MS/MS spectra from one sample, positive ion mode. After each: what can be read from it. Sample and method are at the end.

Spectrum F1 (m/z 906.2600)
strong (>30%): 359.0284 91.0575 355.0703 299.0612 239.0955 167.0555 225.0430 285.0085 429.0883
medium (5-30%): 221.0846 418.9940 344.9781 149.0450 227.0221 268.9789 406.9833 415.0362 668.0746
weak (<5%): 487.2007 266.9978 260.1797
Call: Reads as siloxane background ion. Confidence 0.95. It comes off at 7.4 min.

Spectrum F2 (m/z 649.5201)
strong (>30%): 81.0700 [C6H9+] 95.0856 [C7H11+] 649.5178 [precursor] 511.3782 [C33H51O4+]
medium (5-30%): 109.1013 [C8H13+] 107.0855 [C8H11+] 137.1325 [C10H17+] 255.1375 [C17H19O2+] 93.0702 [C7H9+] 175.0757 [C11H11O2+] 631.5135 257.1559 483.3445 105.0700 [C8H9+] 121.1015 [C9H13+] 485.3626 [C31H49O4+] 173.0967 [C12H13O+] 553.4280 [C36H57O4+] 135.1167 [C10H15+] 451.7455 157.1012 [C12H13+] 266.2382 436.8865 212.7630 376.6874 123.1170 [C9H15+] 598.6877 83.0860 [C6H11+]
Call: Ion formula probably C43H69O4+. Confidence 0.80. It comes off at 7.6 min.

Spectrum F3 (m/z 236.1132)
strong (>30%): 159.0653 [C7H11O4+]
medium (5-30%): 208.0143
weak (<5%): 117.0549 177.1270 159.9442 122.9726 81.0700 85.9210 129.9990
Call: [M+NH4]+ of C9H14O6; best candidate, uncertain: triacetin, CC(=O)OCC(COC(C)=O)OC(C)=O. Confidence 0.56. It comes off at 8.2 min.
Possible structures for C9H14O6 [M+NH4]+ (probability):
  triacetin, CC(=O)OCC(COC(C)=O)OC(C)=O, p=0.56
  something else, p=0.44

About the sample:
Species: Cucumis melo
Instrument: Q Exactive
Sample: material: root, start section; time: 5 days
Title: bacterized roots
